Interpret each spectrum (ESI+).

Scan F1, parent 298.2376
strong, above 15% of base peak | 103.039 [C4H7O3+], 280.227 [C17H30NO2+], 298.237 [C17H32NO3+ precursor]
weak, below 15% | 87.044 [C4H7O2+], 89.060, 99.044 [C5H7O2+], 117.055 [C5H9O3+], 119.070 [C5H11O3+], 133.086, 147.065, 205.107, 234.112, 235.117, 252.122, 253.165, 262.107, 280.118, 281.151
Annotation: Likely formula C17H31NO3 ([M+H]+, ion C17H32NO3+). Estimated probability 0.86. RT 190 s.

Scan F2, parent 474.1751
strong, above 15% of base peak | 136.062 [C5H6N5+], 348.071 [C10H15N5O7P+]
weak, below 15% | 87.044 [C4H7O2+], 89.060 [C4H9O2+], 103.039 [C4H7O3+], 133.086 [C6H13O3+]
Annotation: Ion formula probably C18H29N5O8P+. Class: Purine nucleotides. Estimated probability 0.60. RT 297 s.
Candidates for C18H28N5O8P [M+H]+, with the chance of each: CCCCCCCC(=O)OP(=O)(O)OCC1OC(n2cnc3c(N)ncnc32)C(O)C1O: 14%; CCCC(CCC)C(=O)OP(=O)(O)OCC1OC(n2cnc3c(N)ncnc32)C(O)C1O: 11%; other: 75%

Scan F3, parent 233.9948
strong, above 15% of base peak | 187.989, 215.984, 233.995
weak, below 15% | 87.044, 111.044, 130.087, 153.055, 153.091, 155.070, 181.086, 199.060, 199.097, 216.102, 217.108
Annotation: Precursor loses H2O to 215.984, CH2O2 to 187.989. No confident formula. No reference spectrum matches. RT 133 s.

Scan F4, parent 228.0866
strong, above 15% of base peak | 79.054 [C6H7+], 107.049 [C7H7O+], 115.050, 135.044 [C8H7O2+], 153.055 [C8H9O3+], 165.091, 183.113, 211.096
weak, below 15% | 95.049 [C6H7O+], 97.065 [C6H9O+], 111.044 [C6H7O2+], 119.086 [C9H11+], 147.081, 147.117, 151.075 [C9H11O2+], 175.076, 193.086, 210.149
Annotation: Ion formula probably C10H14NO5+. Estimated probability 0.63. RT 266 s.

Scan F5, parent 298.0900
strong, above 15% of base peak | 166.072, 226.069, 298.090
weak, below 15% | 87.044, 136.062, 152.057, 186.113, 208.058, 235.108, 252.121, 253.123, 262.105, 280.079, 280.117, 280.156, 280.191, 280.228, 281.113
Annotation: Ion formula probably C11H17NNaO7+. This ion alone may not settle the call. RT 43 s.

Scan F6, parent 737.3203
strong, above 15% of base peak | 128.071 [C6H10NO2+], 138.055 [C7H8NO2+], 173.092 [C7H13N2O3+], 239.103 [C11H15N2O4+], 262.140 [C10H20N3O5+], 302.135 [C12H20N3O6+], 534.240 [C21H36N5O11+]
weak, below 15% | 84.044 [C4H6NO+], 116.071 [C5H10NO2+], 126.055 [C6H8NO2+], 144.066 [C6H10NO3+], 168.065 [C8H10NO3+], 186.076 [C8H12NO4+], 199.108 [C9H15N2O3+], 244.129 [C10H18N3O4+], 284.125 [C12H18N3O5+], 301.139 [C13H21N2O6+], 391.183 [C15H27N4O8+]
Annotation: [M+H]+ of C29H48N6O16; a weak lead is CC(=O)NC1C(O)OC(CO)C(O)C1OC(C)C(=O)NC(C)C(=O)NC(CCC(=O)NC(CCCC(N)C(=O)O)C(=O)NC(C)C(=O)O)C(=O)O or something close to it. Estimated probability 0.54. RT 63 s.
Candidates for C29H48N6O16 [M+H]+, with the chance of each: CC(=O)NC1C(O)OC(CO)C(O)C1OC(C)C(=O)NC(C)C(=O)NC(CCC(=O)NC(CCCC(N)C(=O)O)C(=O)NC(C)C(=O)O)C(=O)O: 54%; CC(=O)NC1C(O)OC(CO)C(O)C1OC(C)C(=O)NC(C)C(=O)NC(CCC(=O)O)C(=O)NC(CCCC(N)C(=O)O)C(=O)NC(C)C(=O)O: 7%; other: 39%

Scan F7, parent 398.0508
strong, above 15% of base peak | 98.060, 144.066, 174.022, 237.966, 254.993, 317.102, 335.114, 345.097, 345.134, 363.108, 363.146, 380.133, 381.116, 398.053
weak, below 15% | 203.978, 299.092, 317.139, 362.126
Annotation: Low-mass fragments fit 144.066 C6H10NO3+, 98.060 C5H8NO+. No confident formula. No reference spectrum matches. RT 189 s.

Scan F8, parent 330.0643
strong, above 15% of base peak | 87.044 [C4H7O2+], 89.060 [C4H9O2+], 112.022 [C5H6NS+], 133.086, 137.006 [C7H5OS+], 145.019, 162.037 [C9H8NS+], 165.001 [C8H5O2S+], 190.032 [C10H8NOS+], 208.043 [C10H10NO2S+], 249.112, 254.048 [C11H12NO4S+], 277.107, 295.082, 295.118, 313.130
weak, below 15% | 114.091 [C6H12NO+], 267.085
Annotation: Ion formula probably C13H16NO7S+. Estimated probability 0.65. RT 166 s.

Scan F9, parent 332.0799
strong, above 15% of base peak | 106.065 [C7H8N+], 107.049 [C7H7O+], 135.044 [C8H7O2+], 150.037 [C8H8NS+], 152.071 [C8H10NO2+], 164.053 [C9H10NS+], 167.016 [C8H7O2S+], 168.048 [C8H10NOS+], 184.043 [C8H10NO2S+], 192.048 [C10H10NOS+], 196.043 [C9H10NO2S+], 210.058 [C10H12NO2S+], 214.053 [C9H12NO3S+], 238.053 [C11H12NO3S+], 251.091 [C13H15O5+], 256.064 [C11H14NO4S+], 297.097, 332.082 [C13H18NO7S+ precursor]
Annotation: Ion formula probably C13H18NO7S+. Estimated probability 0.68. RT 183 s.

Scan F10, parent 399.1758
strong, above 15% of base peak | 84.081 [C5H10N+], 168.102 [C9H14NO2+], 228.124 [C11H18NO4+], 357.166 [C16H25N2O7+]
weak, below 15% | 150.092 [C9H12NO+], 167.118 [C9H15N2O+], 210.113 [C11H16NO3+], 293.151 [C15H21N2O4+], 317.102 [C17H17O6+], 335.114, 336.111, 339.155 [C16H23N2O6+], 363.103, 364.106, 364.145, 381.117, 382.109, 382.161
Annotation: Ion formula probably C18H27N2O8+. This ion alone may not settle the call. Estimated probability 0.77. RT 208 s.

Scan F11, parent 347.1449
strong, above 15% of base peak | 126.055 [C6H8NO2+], 138.055 [C7H8NO2+], 144.066 [C6H10NO3+], 168.066 [C8H10NO3+]
weak, below 15% | 84.045 [C4H6NO+], 96.044 [C5H6NO+], 98.060 [C5H8NO+], 162.077 [C6H12NO4+], 186.076 [C8H12NO4+]
Annotation: Tentatively (NAM)-A, CC(=O)NC1C(O)OC(CO)C(O)C1OC(C)C(=O)NC(C)C(=O)O (C14H24N2O9, [M+H-H2O]+). Class: Organooxygen compounds. Estimated probability 0.51. RT 70 s.
Candidates for C14H24N2O9 [M+H-H2O]+, with the chance of each: (NAM)-A, CC(=O)NC1C(O)OC(CO)C(O)C1OC(C)C(=O)NC(C)C(=O)O: 51%; other: 49%

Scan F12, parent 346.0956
strong, above 15% of base peak | 121.065 [C8H9O+], 138.037 [C7H8NS+], 164.053 [C9H10NS+], 192.048 [C10H10NOS+], 198.058 [C9H12NO2S+], 206.064 [C11H12NOS+], 219.102 [C13H15O3+], 224.074 [C11H14NO2S+], 247.097 [C14H15O4+], 252.069 [C12H14NO3S+], 265.108 [C14H17O5+], 270.080 [C12H16NO4S+], 283.119 [C14H19O6+], 293.103, 293.139, 311.114, 329.124, 346.097 [C14H20NO7S+ precursor]
Annotation: Ion formula probably C14H20NO7S+. Estimated probability 0.58. RT 220 s.

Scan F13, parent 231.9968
strong, above 15% of base peak | 185.991 [C7H9BrN+], 213.986 [C8H9BrNO+], 231.997 [C8H11BrNO2+ precursor]
weak, below 15% | 151.076, 172.133, 179.070, 197.081, 215.092
Annotation: Ion formula probably C8H11BrNO2+. Estimated probability 0.79. RT 140 s.

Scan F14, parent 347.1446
strong, above 15% of base peak | 138.055 [C7H8NO2+], 144.066 [C6H10NO3+], 168.066 [C8H10NO3+]
weak, below 15% | 96.044 [C5H6NO+], 98.060 [C5H8NO+], 126.055 [C6H8NO2+], 186.076 [C8H12NO4+]
Annotation: Tentatively (NAM)-A, CC(=O)NC1C(O)OC(CO)C(O)C1OC(C)C(=O)NC(C)C(=O)O (C14H24N2O9, [M+H-H2O]+). Estimated probability 0.51. RT 134 s.
Candidates for C14H24N2O9 [M+H-H2O]+, with the chance of each: (NAM)-A, CC(=O)NC1C(O)OC(CO)C(O)C1OC(C)C(=O)NC(C)C(=O)O: 51%; other: 49%

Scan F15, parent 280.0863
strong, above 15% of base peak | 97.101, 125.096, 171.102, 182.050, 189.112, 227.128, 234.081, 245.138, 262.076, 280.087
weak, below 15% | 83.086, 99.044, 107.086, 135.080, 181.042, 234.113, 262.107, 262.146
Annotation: Precursor loses H2O to 262.076, CH2O2 to 234.081. Low-mass fragments fit 171.102 C9H15O3+, 135.080 C9H11O+, 125.096 C8H13O+, 107.086 C8H11+, 99.044 C5H7O2+, 97.101 C7H13+, 83.086 C6H11+. No confident formula. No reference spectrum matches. RT 303 s.

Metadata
Source given for the study: environmental samples
MS platform: Q Exactive
Study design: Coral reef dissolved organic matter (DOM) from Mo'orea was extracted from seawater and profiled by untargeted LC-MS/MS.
Setting: coral reef, Mo'orea
Material: seawater DOM (PPL extract)
Method: Q Exactive LC-MS/MS, PPL extract
Data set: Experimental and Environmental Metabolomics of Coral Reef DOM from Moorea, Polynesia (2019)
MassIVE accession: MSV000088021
